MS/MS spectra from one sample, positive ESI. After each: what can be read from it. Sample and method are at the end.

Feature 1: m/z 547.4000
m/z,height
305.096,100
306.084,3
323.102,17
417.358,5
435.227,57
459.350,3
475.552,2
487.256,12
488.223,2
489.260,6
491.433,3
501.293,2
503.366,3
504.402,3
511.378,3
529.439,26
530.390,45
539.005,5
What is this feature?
The ion is C33H55O6+. This scan alone may not settle the call. Much of the strong signal is not assigned to this ion. Elutes at 85.5 min.

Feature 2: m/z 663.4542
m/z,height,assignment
439.203,14,C26H32O4P+
495.265,100,C30H40O4P+ loss of C12H24
551.328,70,C34H48O4P+ loss of C8H16
607.390,19,C38H56O4P+ loss of C4H8
663.458,1,precursor
Which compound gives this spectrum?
Likely Tris(2,4-di-tert-butylphenyl)phosphate, CC(C)(C)c1ccc(OP(=O)(Oc2ccc(C(C)(C)C)cc2C(C)(C)C)Oc2ccc(C(C)(C)C)cc2C(C)(C)C)c(C(C)(C)C)c1 (C42H63O4P, [M+H]+). Class: Organic phosphoric acids and derivatives. Elutes at 85.6 min.
Ranked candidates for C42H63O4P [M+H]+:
  0.80 Tris(2,4-di-tert-butylphenyl)phosphate, CC(C)(C)c1ccc(OP(=O)(Oc2ccc(C(C)(C)C)cc2C(C)(C)C)Oc2ccc(C(C)(C)C)cc2C(C)(C)C)c(C(C)(C)C)c1
  0.04 tris(3,5-ditert-butylphenyl) phosphate, CC(C)(C)c1cc(OP(=O)(Oc2cc(C(C)(C)C)cc(C(C)(C)C)c2)Oc2cc(C(C)(C)C)cc(C(C)(C)C)c2)cc(C(C)(C)C)c1
  0.16 not listed

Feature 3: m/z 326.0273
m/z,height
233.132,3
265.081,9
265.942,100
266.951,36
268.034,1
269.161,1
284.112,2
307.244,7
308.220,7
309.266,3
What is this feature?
Likely inorganic or metal-containing ion. This scan alone may not settle the call. Elutes at 85.7 min.

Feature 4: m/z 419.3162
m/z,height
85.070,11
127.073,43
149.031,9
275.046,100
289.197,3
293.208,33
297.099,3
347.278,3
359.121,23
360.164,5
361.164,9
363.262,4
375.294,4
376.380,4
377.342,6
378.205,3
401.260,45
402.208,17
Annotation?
Ion formula probably C26H43O4+. This scan alone may not settle the call. Much of the strong signal is not assigned to this ion. Elutes at 85.7 min.

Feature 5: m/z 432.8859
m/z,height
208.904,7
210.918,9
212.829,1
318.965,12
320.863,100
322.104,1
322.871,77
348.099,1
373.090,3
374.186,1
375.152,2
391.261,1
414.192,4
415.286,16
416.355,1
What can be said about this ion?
Likely inorganic or metal-containing ion. This scan alone may not settle the call. Elutes at 85.8 min.

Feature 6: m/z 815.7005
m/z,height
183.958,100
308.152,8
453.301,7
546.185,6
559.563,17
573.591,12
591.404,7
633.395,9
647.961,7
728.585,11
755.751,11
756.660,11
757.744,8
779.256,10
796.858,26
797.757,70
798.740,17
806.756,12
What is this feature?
Ion formula probably C47H96N2O6P+. Elutes at 85.8 min.

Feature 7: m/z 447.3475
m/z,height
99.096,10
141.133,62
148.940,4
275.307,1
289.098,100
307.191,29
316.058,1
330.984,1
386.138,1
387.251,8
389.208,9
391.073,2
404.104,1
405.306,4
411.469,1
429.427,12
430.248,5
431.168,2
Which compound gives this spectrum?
Ion formula probably C28H47O4+. This scan alone may not settle the call. Much of the strong signal is not assigned to this ion. Elutes at 85.8 min.

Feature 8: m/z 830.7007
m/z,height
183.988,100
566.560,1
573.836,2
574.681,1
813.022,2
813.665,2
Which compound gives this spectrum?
Ion formula probably C48H97NO7P+. This scan alone may not settle the call. Elutes at 85.8 min.

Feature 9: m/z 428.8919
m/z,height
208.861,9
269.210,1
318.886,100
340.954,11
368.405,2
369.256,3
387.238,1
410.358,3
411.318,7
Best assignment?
The ion is C9H16Cl6O4P+. This scan alone may not settle the call. Elutes at 85.8 min.

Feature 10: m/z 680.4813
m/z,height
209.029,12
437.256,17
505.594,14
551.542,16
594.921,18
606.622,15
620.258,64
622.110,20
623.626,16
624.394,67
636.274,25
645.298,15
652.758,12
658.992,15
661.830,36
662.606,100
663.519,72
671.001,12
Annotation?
Ion formula probably C42H67NO4P+. This ion alone may not settle the call. Elutes at 86.0 min.

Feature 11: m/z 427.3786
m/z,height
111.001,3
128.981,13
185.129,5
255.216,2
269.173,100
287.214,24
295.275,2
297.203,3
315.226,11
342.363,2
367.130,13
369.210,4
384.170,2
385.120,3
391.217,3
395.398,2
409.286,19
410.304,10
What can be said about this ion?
The ion is C26H51O4+. This scan alone may not settle the call. Much of the strong signal is not assigned to this ion. Elutes at 86.0 min.

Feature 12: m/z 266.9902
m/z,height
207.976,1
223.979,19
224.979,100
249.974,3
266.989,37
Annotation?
Likely inorganic or metal-containing ion. Elutes at 86.1 min.

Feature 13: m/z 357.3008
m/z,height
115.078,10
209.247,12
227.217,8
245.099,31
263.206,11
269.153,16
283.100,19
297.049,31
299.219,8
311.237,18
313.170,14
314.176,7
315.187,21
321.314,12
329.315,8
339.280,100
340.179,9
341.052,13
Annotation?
Ion formula probably C21H41O4+. This scan alone may not settle the call. Elutes at 86.1 min.

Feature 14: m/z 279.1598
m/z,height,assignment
95.086,36,C7H11+ loss of C9H12O4
107.086,18,C8H11+ loss of C8H12O4
109.101,33,C8H13+ loss of C8H10O4
121.102,20,C9H13+ loss of C7H10O4
123.080,13,C8H11O+ loss of C8H12O3
123.117,10,C9H15+ loss of C7H8O4
137.096,19,C9H13O+ loss of C7H10O3
149.023,100,C8H5O3+ loss of C8H18O
149.096,11,C10H13O+ loss of C6H10O3
149.132,9,C11H17+ loss of C5H6O4
201.046,76,
205.973,29,
218.908,16,
219.055,47,
222.976,29,
223.979,14,
224.979,20,
261.163,15,
Best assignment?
Ion C16H23O4+, likely [M+H]+ of C16H22O4; structure open. Class: Benzene and substituted derivatives. Elutes at 86.1 min.

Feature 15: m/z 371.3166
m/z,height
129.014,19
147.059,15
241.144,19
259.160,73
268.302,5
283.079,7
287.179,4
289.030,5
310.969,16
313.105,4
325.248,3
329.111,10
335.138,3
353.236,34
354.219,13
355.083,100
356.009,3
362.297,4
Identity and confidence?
The ion is C22H43O4+. This scan alone may not settle the call. Much of the strong signal is not assigned to this ion. Elutes at 86.2 min.

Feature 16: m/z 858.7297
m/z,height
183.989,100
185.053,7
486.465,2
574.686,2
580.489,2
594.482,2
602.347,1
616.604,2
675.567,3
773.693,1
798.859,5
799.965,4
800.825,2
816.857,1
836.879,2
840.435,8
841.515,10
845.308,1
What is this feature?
Ion formula probably C50H101NO7P+. This ion alone may not settle the call. Elutes at 86.2 min.

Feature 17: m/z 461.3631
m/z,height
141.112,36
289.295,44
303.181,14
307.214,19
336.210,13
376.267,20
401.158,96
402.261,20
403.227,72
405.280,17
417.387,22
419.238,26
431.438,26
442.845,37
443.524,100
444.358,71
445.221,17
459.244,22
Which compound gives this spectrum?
Ion formula probably C29H49O4+. This scan alone may not settle the call. Elutes at 86.3 min.

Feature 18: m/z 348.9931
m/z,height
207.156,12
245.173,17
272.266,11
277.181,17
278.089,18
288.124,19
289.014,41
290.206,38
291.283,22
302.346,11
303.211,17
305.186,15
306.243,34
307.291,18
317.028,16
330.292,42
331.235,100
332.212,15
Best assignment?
Likely inorganic or metal-containing ion. This scan alone may not settle the call. Elutes at 86.3 min.

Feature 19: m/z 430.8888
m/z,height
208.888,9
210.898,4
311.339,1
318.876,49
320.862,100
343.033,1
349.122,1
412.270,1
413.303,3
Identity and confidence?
Likely inorganic or metal-containing ion. This scan alone may not settle the call. Elutes at 86.4 min.

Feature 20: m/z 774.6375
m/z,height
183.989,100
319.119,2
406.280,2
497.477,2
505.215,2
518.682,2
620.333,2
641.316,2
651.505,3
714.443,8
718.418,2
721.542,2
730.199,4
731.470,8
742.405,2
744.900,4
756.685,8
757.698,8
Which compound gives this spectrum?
Ion formula probably C44H89NO7P+. This scan alone may not settle the call. Elutes at 86.4 min.

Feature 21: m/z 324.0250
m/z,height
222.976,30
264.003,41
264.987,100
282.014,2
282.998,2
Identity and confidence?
Losses from the precursor: C2H4O2 to 264.003. Tentative formulas, best first: C8H16KNO8P+ (score 0.11, explains 100%). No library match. Elutes at 86.5 min.

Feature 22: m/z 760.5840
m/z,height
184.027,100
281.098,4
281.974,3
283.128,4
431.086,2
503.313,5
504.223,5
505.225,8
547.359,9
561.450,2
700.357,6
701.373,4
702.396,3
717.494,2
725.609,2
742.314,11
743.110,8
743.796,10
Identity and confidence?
Ion formula probably C42H83NO8P+. This scan alone may not settle the call. Elutes at 86.6 min.

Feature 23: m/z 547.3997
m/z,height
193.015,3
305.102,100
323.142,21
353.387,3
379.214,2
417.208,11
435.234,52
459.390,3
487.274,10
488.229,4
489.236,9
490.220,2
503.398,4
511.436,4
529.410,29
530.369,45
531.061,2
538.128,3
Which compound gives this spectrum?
The ion is C33H55O6+. This scan alone may not settle the call. Much of the strong signal is not assigned to this ion. Elutes at 86.6 min.

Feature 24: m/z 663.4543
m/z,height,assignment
439.203,13,C26H32O4P+
495.266,100,C30H40O4P+ loss of C12H24
551.328,71,C34H48O4P+ loss of C8H16
607.390,21,C38H56O4P+ loss of C4H8
663.456,2,precursor
Annotation?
Likely Tris(2,4-di-tert-butylphenyl)phosphate, CC(C)(C)c1ccc(OP(=O)(Oc2ccc(C(C)(C)C)cc2C(C)(C)C)Oc2ccc(C(C)(C)C)cc2C(C)(C)C)c(C(C)(C)C)c1 (C42H63O4P, [M+H]+). Class: Organic phosphoric acids and derivatives. Elutes at 86.6 min.
Ranked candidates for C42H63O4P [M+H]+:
  0.80 Tris(2,4-di-tert-butylphenyl)phosphate, CC(C)(C)c1ccc(OP(=O)(Oc2ccc(C(C)(C)C)cc2C(C)(C)C)Oc2ccc(C(C)(C)C)cc2C(C)(C)C)c(C(C)(C)C)c1
  0.04 tris(3,5-ditert-butylphenyl) phosphate, CC(C)(C)c1cc(OP(=O)(Oc2cc(C(C)(C)C)cc(C(C)(C)C)c2)Oc2cc(C(C)(C)C)cc(C(C)(C)C)c2)cc(C(C)(C)C)c1
  0.16 not listed

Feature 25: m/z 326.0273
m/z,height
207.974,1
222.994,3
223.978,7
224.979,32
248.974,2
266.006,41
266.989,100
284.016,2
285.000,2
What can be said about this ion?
Likely inorganic or metal-containing ion. This scan alone may not settle the call. Elutes at 86.7 min.

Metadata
Species: Homo sapiens
Acquired on: LTQ Orbitrap Velos
Run details: strain: Calu-3; extract: MPLEx chloroform/methanol, organic phase (lipids); time: 36 h; method: lipidomics LC-MS/MS, positive mode, C18 column, LTQ Orbitrap Velos; material: cultured lung cells, lipid extract; treatment: mock infection
Project: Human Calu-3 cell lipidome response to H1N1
